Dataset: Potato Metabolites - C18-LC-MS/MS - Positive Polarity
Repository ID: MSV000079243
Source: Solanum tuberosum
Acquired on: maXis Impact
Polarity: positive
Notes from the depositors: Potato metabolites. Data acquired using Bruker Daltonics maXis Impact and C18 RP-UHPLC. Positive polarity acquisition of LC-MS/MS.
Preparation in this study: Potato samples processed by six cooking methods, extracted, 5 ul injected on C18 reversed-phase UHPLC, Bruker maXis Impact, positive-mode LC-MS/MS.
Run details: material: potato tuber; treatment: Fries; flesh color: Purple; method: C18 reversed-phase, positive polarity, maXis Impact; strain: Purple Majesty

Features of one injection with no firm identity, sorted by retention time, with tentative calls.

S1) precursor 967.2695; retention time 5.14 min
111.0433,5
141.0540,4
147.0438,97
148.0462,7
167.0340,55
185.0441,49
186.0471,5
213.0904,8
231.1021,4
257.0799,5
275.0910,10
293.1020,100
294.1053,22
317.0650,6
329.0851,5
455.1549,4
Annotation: Best ion formula, uncertain: C43H51O25+. This spectrum alone may not be enough to confirm it.
Peak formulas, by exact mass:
  111.0433 C6H7O2+
  141.0540 C7H9O3+
  147.0438 C9H7O2+
  167.0340 C8H7O4+
  185.0441 C8H9O5+
  213.0904 C14H13O2+
  231.1021 C14H15O3+
  257.0799 C15H13O4+
  275.0910 C15H15O5+
  293.1020 C15H17O6+
  317.0650 C16H13O7+
  329.0851 C14H17O9+
  455.1549 C21H27O11+

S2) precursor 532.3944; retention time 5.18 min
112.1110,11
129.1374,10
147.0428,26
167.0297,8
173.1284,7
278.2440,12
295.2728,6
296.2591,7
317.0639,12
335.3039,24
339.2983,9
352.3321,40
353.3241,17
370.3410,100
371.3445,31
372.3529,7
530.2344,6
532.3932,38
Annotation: Losses from the precursor: C6H10O5 to 370.3410, C6H12O6 to 352.3321.

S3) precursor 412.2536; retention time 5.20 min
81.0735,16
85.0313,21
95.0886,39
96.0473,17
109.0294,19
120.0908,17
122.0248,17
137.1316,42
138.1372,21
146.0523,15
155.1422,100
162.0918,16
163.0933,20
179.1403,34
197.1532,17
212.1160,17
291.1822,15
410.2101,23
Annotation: Fragments with one fitting formula: 137.1316 C10H17+.

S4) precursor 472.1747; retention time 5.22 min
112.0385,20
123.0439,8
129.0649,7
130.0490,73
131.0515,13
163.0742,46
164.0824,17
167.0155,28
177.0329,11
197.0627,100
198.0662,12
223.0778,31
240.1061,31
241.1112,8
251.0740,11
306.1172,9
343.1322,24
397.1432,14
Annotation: [M+H]+ of C20H29N3O8S; a weak lead is CC(C)(C)c1cc(O)c(SCC(NC(=O)CCC(N)C(=O)O)C(=O)NCC(=O)O)cc1O or something close to it. Class: Carboxylic acids and derivatives.
Possible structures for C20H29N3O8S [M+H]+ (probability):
  0.12 CC(C)(C)c1cc(O)c(SCC(NC(=O)CCC(N)C(=O)O)C(=O)NCC(=O)O)cc1O
  0.88 none of these
Peak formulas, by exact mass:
  112.0385 C5H6NO2+
  123.0439 C7H7O2+
  129.0649 C5H9N2O2+
  130.0490 C5H8NO3+
  163.0742 C10H11O2+
  164.0824 C10H12O2+•
  167.0155 C8H7O2S+
  197.0627 C10H13O2S+
  223.0778 C12H15O2S+
  240.1061 C8H18NO7+
  306.1172 C12H20NO8+ (loss of C8H10N2S)
  343.1322 C15H23N2O5S+ (loss of C5H7NO3)
  397.1432 C18H25N2O6S+ (loss of C2H5NO2)

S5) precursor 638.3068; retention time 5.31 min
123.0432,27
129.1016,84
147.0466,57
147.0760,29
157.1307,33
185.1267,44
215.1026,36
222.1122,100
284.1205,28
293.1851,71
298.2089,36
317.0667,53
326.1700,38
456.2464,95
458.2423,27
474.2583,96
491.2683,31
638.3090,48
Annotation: C34H44N3O9+; most likely C34H43N3O9 as [M+H]+. No structure assigned.
Possible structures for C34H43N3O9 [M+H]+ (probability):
  0.38 O=C(CCc1ccc(O)c(O)c1)NCCCCN(CCCNC(=O)CCc1ccc(O)c(O)c1)C(=O)CCc1ccc(O)c(O)c1
  0.05 O=C(CCc1ccc(O)c(O)c1)NCCCN(CCCCNC(=O)CCc1cc(O)ccc1O)C(=O)CCc1ccc(O)c(O)c1 (in silico)
  0.57 none of these
Peak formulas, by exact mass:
  123.0432 C7H7O2+
  129.1016 C6H13N2O+
  147.0760 C5H11N2O3+
  215.1026 C9H15N2O4+
  222.1122 C12H16NO3+
  293.1851 C16H25N2O3+
  317.0667 C19H11NO4+•
  326.1700 C15H24N3O5+
  456.2464 C25H34N3O5+ (loss of C9H10O4)
  458.2423 C28H32N3O3+ (loss of C6H12O6)
  474.2583 C25H36N3O6+ (loss of C9H8O3)
  491.2683 C33H35N2O2+ (loss of CH9NO7)
  638.3090 C34H44N3O9+ precursor

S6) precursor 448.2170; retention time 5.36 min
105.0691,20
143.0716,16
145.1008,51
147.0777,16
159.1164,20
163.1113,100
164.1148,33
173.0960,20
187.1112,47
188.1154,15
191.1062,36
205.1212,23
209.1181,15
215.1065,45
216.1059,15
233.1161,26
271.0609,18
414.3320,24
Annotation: C20H34NO10+; most likely C20H30O10 as [M+NH4]+. No structure assigned.
Peak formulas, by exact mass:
  105.0691 C8H9+
  145.1008 C11H13+
  159.1164 C12H15+
  163.1113 C11H15O+
  173.0960 C12H13O+
  187.1112 C13H15O+
  191.1062 C12H15O2+
  205.1212 C13H17O2+
  215.1065 C14H15O2+
  233.1161 C14H17O3+

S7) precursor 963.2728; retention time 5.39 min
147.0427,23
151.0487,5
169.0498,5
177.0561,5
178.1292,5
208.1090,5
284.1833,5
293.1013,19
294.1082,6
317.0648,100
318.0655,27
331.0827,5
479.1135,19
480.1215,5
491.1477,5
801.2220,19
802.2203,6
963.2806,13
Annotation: [M]+ of C44H51O24; a weak lead is COc1cc(C=CC(=O)OC2C(C)OC(OCC3OC(Oc4cc5c(OC6OC(CO)C(O)C(O)C6O)cc(O)cc5[o+]c4-c4cc(O)c(O)c(OC)c4)C(O)C(O)C3O)C(O)C2O)ccc1O or something close to it. Class: Flavonoids.
Possible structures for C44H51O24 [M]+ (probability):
  0.32 COc1cc(C=CC(=O)OC2C(C)OC(OCC3OC(Oc4cc5c(OC6OC(CO)C(O)C(O)C6O)cc(O)cc5[o+]c4-c4cc(O)c(O)c(OC)c4)C(O)C(O)C3O)C(O)C2O)ccc1O
  0.04 COc1ccc(C=CC(=O)OC2C(C)OC(OCC3OC(Oc4cc5c(OC6OC(CO)C(O)C(O)C6O)cc(O)cc5[o+]c4-c4cc(O)c(O)c(OC)c4)C(O)C(O)C3O)C(O)C2O)cc1O
  0.04 COc1cc(C=CC(=O)OC2C(O)C(C)OC(OC3C(CO)OC(Oc4cc5c(OC6OC(CO)C(O)C(O)C6O)cc(O)cc5[o+]c4-c4cc(O)c(O)c(OC)c4)C(O)C3O)C2O)ccc1O
  0.60 none of these
Peak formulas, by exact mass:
  147.0427 C9H7O2+
  169.0498 C8H9O4+
  293.1013 C15H17O6+
  317.0648 C16H13O7+
  479.1135 C29H19O7+
  491.1477 C31H23O6+
  801.2220 C38H41O19+ (loss of C6H10O5)
  963.2806 C44H51O24+ precursor

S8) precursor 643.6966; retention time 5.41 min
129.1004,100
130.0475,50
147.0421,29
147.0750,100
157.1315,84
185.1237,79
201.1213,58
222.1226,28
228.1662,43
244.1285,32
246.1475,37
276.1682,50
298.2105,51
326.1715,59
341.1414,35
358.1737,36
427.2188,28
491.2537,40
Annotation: Unassigned.

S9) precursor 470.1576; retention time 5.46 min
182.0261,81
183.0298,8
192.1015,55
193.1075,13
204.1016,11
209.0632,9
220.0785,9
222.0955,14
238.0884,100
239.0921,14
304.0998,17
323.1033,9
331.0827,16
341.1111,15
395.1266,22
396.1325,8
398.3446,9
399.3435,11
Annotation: C20H28N3O8S+; most likely C20H27N3O8S as [M+H]+. No structure assigned.
Peak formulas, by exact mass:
  182.0261 C8H8NO2S+
  192.1015 C11H14NO2+
  204.1016 C12H14NO2+
  209.0632 C11H13O2S+
  220.0785 C12H14NOS+
  222.0955 C8H16NO6+
  238.0884 C12H16NO2S+
  304.0998 C16H18NO3S+ (loss of C4H10N2O5)
  323.1033 C18H15N2O4+ (loss of C2H13NO4S)
  331.0827 C14H19O7S+ (loss of C6H9N3O)
  341.1111 C18H17N2O5+ (loss of C2H11NO3S)
  395.1266 C18H23N2O6S+ (loss of C2H5NO2)

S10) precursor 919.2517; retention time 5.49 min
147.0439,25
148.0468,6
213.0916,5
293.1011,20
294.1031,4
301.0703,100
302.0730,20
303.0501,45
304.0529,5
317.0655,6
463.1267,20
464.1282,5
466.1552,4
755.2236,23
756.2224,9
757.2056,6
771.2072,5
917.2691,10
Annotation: Best ion formula, uncertain: C42H47O23+. Class: Flavonoids.
Peak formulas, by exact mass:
  147.0439 C9H7O2+
  293.1011 C15H17O6+
  301.0703 C16H13O6+
  303.0501 C15H11O7+
  317.0655 C16H13O7+
  463.1267 C15H27O16+
  771.2072 C37H39O18+ (loss of C5H8O5)

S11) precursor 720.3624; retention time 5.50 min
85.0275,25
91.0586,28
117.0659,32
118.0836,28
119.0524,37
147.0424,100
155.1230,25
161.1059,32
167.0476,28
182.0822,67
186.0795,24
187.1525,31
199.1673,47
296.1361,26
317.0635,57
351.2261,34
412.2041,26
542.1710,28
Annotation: Best ion formula, uncertain: C30H58NO18+. A better scan would help confirm this.

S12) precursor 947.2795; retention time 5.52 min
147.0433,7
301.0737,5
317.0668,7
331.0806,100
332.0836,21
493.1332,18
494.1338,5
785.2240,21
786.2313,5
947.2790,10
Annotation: [M]+ of C44H51O23; a weak lead is Malvidin-3-(p-coumaroyl)-rutinoside-5-glucoside, COc1cc(-c2[o+]c3cc(O)cc(OC4OC(CO)C(O)C(O)C4O)c3cc2OC2OC(COC3OC(C)C(OC(=O)C=Cc4ccc(O)cc4)C(O)C3O)C(O)C(O)C2O)cc(OC)c1O or something close to it.
Possible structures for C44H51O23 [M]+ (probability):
  0.51 Malvidin-3-(p-coumaroyl)-rutinoside-5-glucoside, COc1cc(-c2[o+]c3cc(O)cc(OC4OC(CO)C(O)C(O)C4O)c3cc2OC2OC(COC3OC(C)C(OC(=O)C=Cc4ccc(O)cc4)C(O)C3O)C(O)C(O)C2O)cc(OC)c1O
  0.04 COc1cc(-c2[o+]c3cc(O)cc(OC4OC(CO)C(O)C(O)C4O)c3cc2OC2OC(COC3OC(C)C(O)C(O)C3O)C(O)C(OC(=O)C=Cc3ccc(O)cc3)C2O)cc(OC)c1O
  0.45 none of these
Peak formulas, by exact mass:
  147.0433 C9H7O2+
  331.0806 C17H15O7+
  493.1332 C23H25O12+
  785.2240 C38H41O18+ (loss of C6H10O5)
  947.2790 C44H51O23+ precursor

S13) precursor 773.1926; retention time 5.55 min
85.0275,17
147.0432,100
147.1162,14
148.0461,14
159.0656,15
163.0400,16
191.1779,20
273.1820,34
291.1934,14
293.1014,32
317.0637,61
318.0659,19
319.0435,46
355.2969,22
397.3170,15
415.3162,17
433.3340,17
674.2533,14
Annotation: Best ion formula, uncertain: C36H37O19+.

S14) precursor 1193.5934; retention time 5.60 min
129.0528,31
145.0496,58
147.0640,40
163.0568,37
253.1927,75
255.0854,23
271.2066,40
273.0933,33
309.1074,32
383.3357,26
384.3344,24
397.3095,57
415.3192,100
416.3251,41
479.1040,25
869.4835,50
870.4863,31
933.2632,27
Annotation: Losses from the precursor: C12H20O10 to 869.4835.

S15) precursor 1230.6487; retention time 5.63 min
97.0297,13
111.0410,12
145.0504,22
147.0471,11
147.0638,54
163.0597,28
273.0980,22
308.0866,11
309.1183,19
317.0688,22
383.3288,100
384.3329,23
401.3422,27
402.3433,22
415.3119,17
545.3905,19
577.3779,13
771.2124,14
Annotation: Fragments with one fitting formula: 145.0504 C7H5N4+.

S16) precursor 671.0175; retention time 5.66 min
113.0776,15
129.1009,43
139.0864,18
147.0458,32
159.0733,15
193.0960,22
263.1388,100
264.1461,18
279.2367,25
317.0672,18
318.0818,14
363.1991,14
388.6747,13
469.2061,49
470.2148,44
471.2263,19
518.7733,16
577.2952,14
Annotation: Fragments with one fitting formula: 139.0864 C7H11N2O+.

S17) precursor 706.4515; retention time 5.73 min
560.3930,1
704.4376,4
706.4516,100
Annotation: Best ion formula, uncertain: C39H64NO10+.

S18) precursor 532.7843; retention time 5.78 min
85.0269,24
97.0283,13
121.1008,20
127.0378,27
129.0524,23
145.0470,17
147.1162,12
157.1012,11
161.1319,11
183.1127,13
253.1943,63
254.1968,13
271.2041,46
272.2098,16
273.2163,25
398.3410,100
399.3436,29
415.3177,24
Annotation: Fragments with one fitting formula: 161.1319 C12H17+, 157.1012 C12H13+, 147.1162 C11H15+, 121.1008 C9H13+, 97.0283 C5H5O2+.

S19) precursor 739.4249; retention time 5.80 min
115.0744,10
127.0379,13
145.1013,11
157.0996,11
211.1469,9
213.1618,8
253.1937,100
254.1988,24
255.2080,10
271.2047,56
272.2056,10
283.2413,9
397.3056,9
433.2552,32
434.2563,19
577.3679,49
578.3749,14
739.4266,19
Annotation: Fragments with one fitting formula: 145.1013 C11H13+.

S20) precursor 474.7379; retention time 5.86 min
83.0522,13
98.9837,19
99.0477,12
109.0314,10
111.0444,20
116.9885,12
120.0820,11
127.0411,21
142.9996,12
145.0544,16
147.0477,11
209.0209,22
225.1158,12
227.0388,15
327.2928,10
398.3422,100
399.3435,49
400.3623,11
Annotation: Fragments with one fitting formula: 111.0444 C6H7O2+.

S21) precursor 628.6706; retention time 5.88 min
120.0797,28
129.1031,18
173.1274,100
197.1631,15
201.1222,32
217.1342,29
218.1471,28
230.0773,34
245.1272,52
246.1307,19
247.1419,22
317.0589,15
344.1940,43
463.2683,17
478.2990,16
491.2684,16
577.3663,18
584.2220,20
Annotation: Fragments with one fitting formula: 120.0797 C8H10N+. Often a marker: 120.0797 (phenylalanine immonium); isomers are possible.

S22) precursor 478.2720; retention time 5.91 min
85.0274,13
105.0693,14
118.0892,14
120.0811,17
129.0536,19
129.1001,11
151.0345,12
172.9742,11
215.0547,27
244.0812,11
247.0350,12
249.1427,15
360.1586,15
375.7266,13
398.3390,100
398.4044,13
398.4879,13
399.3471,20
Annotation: Fragments with one fitting formula: 120.0811 C8H10N+, 105.0693 C8H9+. Often a marker: 120.0811 (phenylalanine immonium); isomers are possible.

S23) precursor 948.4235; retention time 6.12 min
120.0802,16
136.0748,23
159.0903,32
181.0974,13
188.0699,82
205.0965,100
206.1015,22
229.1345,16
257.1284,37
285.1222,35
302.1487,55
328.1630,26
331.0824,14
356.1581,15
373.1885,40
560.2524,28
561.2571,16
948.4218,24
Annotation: Best ion formula, uncertain: C49H58N9O11+.
Peak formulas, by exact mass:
  120.0802 C8H10N+
  136.0748 C8H10NO+
  159.0903 C10H11N2+
  181.0974 C9H13N2O2+
  188.0699 C11H10NO2+
  205.0965 C11H13N2O2+
  257.1284 C15H17N2O2+
  285.1222 C16H17N2O3+
  302.1487 C16H20N3O3+
  328.1630 C14H18N9O+
  948.4218 C49H58N9O11+ precursor

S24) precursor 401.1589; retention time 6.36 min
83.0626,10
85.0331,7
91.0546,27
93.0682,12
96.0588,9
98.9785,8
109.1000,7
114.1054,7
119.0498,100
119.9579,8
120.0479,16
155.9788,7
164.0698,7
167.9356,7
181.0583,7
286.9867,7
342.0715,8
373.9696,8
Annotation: Best ion formula, uncertain: C22H25O7+.
Peak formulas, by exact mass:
  91.0546 C7H7+
  109.1000 C8H13+
  119.0498 C8H7O+

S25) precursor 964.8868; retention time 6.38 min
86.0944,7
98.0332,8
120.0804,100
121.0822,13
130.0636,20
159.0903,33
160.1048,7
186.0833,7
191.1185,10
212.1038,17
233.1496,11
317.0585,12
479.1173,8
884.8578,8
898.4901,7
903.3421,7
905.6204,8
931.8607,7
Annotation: Fragments with one fitting formula: 120.0804 C8H10N+. Often a marker: 120.0804 (phenylalanine immonium); isomers are possible.
